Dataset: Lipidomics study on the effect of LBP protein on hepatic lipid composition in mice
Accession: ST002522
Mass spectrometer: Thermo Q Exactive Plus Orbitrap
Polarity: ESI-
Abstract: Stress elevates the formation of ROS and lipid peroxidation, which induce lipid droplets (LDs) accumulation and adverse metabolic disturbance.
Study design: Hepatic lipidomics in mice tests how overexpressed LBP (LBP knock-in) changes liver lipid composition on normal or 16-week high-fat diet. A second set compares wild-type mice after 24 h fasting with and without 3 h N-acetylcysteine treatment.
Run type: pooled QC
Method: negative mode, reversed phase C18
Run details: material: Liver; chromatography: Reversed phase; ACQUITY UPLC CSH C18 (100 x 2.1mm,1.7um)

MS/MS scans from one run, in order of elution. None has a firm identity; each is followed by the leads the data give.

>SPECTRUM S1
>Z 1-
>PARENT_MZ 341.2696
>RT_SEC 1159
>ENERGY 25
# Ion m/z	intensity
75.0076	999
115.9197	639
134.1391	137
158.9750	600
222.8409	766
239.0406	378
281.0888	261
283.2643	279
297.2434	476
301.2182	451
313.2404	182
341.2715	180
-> Best ion formula, uncertain: C20H37O4-. Another ion of the same compound would help confirm this. Some main peaks are unassigned, so the spectrum may be mixed. The spectrum may be mixed.

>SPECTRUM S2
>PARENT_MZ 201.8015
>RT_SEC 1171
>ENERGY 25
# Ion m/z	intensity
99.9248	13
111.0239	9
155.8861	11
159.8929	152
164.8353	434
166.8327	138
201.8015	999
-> Reads as inorganic or metal-containing ion.

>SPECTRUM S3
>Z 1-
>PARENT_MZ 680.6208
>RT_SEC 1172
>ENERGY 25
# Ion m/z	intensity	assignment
80.0862	615
84.0978	502
120.9927	559
227.1659	898	C13H23O3-
227.1883	853
301.2176	999	C20H29O2-
-> Best ion formula, uncertain: C42H82NO5-. This scan alone may not settle the call.

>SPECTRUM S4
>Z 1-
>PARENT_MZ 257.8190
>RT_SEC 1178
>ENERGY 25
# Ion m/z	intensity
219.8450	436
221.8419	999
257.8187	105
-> Reads as inorganic or metal-containing ion.

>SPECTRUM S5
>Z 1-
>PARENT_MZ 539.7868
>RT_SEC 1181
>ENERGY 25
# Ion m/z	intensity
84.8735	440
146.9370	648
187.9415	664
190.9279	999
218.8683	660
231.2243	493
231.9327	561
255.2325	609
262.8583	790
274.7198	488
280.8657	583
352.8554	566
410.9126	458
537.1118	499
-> Reads as inorganic or metal-containing ion.

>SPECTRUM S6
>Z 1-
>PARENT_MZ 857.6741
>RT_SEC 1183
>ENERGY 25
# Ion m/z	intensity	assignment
98.5830	143
144.9069	154
638.6620	172	C45H84N-
797.6539	999	C46H90N2O6P- (loss of C2H4O2)
-> Probably SM 41:2;O2, C46H91N2O6P, as [M+CH3COO]-. This scan alone may not settle the call.

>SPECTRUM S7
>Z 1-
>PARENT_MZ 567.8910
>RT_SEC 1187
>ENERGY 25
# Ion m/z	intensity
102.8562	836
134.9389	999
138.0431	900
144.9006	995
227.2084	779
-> Reads as inorganic or metal-containing ion.

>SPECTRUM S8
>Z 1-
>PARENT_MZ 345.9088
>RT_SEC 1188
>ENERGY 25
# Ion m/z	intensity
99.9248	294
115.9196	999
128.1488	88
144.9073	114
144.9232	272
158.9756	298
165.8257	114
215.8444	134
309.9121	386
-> Reads as inorganic or metal-containing ion.

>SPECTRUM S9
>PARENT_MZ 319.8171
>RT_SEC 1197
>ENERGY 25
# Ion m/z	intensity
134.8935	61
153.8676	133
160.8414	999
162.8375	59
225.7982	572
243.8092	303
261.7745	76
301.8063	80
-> Reads as inorganic or metal-containing ion.

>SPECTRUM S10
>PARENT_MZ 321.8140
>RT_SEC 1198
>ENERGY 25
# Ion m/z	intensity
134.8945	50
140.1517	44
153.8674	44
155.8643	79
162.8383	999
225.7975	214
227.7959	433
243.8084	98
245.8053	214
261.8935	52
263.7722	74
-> Reads as inorganic or metal-containing ion.

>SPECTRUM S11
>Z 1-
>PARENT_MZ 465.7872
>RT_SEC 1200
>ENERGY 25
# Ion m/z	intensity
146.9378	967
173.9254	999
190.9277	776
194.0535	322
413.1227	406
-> Reads as inorganic or metal-containing ion.

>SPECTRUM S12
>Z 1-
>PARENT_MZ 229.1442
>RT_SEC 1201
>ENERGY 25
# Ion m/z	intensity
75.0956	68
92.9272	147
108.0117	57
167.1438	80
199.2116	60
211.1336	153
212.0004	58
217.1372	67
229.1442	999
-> Best ion formula, uncertain: C12H21O4-. The spectrum may be mixed.

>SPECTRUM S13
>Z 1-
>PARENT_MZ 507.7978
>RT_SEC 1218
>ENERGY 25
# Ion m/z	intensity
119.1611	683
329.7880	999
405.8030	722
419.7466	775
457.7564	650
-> Reads as inorganic or metal-containing ion.

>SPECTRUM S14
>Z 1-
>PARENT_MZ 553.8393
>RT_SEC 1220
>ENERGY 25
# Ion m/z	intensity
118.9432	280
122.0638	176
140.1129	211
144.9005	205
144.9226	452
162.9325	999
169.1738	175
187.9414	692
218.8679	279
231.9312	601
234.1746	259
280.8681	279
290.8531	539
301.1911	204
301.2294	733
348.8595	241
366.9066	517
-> Reads as inorganic or metal-containing ion.

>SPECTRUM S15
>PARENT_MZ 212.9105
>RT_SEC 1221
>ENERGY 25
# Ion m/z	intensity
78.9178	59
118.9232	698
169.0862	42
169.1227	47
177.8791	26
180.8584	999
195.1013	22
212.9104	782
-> Reads as inorganic or metal-containing ion. The spectrum may be mixed.

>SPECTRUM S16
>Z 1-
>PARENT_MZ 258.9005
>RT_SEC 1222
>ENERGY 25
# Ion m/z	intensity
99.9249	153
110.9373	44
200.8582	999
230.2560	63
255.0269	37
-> Reads as inorganic or metal-containing ion.

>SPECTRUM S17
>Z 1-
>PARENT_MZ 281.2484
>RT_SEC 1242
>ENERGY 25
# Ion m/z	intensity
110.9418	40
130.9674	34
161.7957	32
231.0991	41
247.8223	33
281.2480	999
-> Ion formula C18H33O2-; adduct and structure open. May be an in-source fragment.

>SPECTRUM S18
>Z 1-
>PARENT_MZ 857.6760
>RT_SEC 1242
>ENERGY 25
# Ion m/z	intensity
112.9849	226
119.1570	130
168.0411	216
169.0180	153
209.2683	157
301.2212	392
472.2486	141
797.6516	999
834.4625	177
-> Ion formula C48H94N2O8P-; adduct and structure open. This scan alone may not settle the call.

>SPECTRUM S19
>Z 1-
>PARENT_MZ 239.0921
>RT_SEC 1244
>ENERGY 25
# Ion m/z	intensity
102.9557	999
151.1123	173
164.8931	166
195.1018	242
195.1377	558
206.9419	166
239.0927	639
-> No formula scored well. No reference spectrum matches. The spectrum may be mixed.

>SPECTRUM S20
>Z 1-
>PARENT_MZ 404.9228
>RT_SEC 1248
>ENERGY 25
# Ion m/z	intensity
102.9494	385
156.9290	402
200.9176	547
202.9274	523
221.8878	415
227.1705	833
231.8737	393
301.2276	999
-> Reads as inorganic or metal-containing ion.

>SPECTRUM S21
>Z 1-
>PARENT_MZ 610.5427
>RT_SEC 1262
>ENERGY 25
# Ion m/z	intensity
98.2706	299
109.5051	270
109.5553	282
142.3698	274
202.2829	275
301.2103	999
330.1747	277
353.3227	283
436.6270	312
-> Ion formula C37H72NO5-; adduct and structure open. This scan alone may not settle the call. Some main peaks are unassigned, so the spectrum may be mixed.

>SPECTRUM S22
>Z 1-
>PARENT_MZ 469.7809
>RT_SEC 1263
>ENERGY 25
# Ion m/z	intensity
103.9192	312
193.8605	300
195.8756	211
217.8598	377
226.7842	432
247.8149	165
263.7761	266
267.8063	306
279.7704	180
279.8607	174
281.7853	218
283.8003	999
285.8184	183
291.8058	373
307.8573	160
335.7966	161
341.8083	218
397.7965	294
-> Reads as inorganic or metal-containing ion.

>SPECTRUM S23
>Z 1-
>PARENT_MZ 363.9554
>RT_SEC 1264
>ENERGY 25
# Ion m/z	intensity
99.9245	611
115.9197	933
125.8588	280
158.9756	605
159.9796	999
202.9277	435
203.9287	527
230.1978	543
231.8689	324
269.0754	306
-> Reads as inorganic or metal-containing ion.

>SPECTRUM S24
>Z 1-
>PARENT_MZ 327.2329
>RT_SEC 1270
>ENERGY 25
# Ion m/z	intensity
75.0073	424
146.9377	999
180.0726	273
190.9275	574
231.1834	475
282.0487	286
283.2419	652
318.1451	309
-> Best ion formula, uncertain: C22H31O2-. This scan alone may not settle the call. Some main peaks are unassigned, so the spectrum may be mixed. The spectrum may be mixed.

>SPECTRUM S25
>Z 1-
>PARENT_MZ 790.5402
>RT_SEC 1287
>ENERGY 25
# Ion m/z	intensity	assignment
140.0423	123
142.1860	119
255.2313	267
283.2365	183
283.2640	389	C18H35O2-
301.2292	307
327.2337	999
790.5369	590	C45H77NO8P- precursor
-> Ion C45H77NO8P-, likely [M-H]- of C45H78NO8P; structure open. Likely class: Glycerophospholipids.
